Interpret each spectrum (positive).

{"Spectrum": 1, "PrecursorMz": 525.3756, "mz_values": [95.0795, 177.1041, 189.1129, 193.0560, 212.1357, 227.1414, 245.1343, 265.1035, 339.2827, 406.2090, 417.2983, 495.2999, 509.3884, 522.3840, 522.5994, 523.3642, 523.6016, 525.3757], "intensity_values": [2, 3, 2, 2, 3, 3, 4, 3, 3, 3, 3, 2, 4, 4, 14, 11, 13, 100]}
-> Ion formula C28H54NaO7+; adduct and structure open. A better scan would help confirm this. Eluted at 5.5 min.

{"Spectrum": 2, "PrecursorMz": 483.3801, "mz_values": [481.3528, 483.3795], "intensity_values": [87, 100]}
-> Ion formula probably C30H52NaO3+. A better scan would help confirm this. Eluted at 5.5 min.

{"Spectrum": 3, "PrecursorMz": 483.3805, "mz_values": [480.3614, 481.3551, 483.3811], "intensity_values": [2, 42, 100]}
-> Ion formula C30H52NaO3+; adduct and structure open. A better scan would help confirm this. Eluted at 5.5 min.

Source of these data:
Sample origin: Homo sapiens
Mass spectrometer: maXis
Clinical group: healthy
Material: skin
Title: DrugMetabolism
MassIVE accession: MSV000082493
